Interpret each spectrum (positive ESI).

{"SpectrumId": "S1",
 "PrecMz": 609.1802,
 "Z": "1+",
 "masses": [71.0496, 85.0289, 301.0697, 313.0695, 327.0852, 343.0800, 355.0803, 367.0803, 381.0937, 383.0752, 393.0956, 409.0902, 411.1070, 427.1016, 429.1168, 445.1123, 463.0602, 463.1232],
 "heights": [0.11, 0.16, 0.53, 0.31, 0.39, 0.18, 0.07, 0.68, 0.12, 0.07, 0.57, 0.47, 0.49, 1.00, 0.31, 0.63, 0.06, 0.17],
 "ion": ["C4H7O+", "C4H5O2+", "C16H13O6+", "", "C18H15O6+", "C18H15O7+", "C19H15O7+", "C20H15O7+", "", "C20H15O8+", "", "", "C22H19O8+", "C22H19O9+", "C22H21O9+", "C22H21O10+", "", "C22H23O11+"]}
ID: [M+H]+ of C28H32O15; a weak lead is COc1cc2oc(-c3ccc(O)c(O)c3)cc(=O)c2c(O)c1C1OC(CO)C(O)C(O)C1OC1OC(C)C(O)C(O)C1O or something close to it. Likely class: Flavonoids. RT = 5.7 min

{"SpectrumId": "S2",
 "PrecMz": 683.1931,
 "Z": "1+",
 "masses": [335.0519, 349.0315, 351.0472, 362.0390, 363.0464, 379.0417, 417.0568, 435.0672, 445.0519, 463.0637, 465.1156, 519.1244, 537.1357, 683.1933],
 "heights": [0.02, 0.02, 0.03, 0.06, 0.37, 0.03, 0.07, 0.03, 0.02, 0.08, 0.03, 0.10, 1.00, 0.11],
 "ion": ["", "", "", "", "C18H12NaO7+", "", "C21H14NaO8+", "", "", "C22H16NaO10+", "", "C26H24NaO10+", "C26H26NaO11+", "C32H36NaO15+ precursor"]}
ID: Ion C32H36NaO15+, likely [M+Na]+ of C32H36O15; structure open. This ion alone may not settle the call. RT = 5.7 min

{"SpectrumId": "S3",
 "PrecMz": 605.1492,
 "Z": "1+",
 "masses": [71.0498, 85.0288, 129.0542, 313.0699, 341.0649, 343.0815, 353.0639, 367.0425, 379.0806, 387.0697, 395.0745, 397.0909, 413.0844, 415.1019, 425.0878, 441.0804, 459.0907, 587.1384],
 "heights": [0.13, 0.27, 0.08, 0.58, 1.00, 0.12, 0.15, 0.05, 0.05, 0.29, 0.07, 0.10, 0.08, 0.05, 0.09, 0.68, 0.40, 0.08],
 "ion": ["C4H7O+", "C4H5O2+", "C6H9O3+", "", "C18H13O7+", "C18H15O7+", "", "", "C21H15O7+", "C19H15O9+", "C21H15O8+", "C21H17O8+", "", "C21H19O9+", "C22H17O9+", "C22H17O10+", "C22H19O11+", "C28H27O14+ (H2O lost)"]}
ID: Ion C28H29O15+, likely [M+H]+ of C28H28O15; structure open. Likely class: Flavonoids. RT = 5.7 min

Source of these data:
Organism: Senna alexandrina
Instrument: Orbitrap Fusion
Material: leaf
Setting: botanical garden, adult live plants
Study: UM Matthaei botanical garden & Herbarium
Keywords: Plant peptides
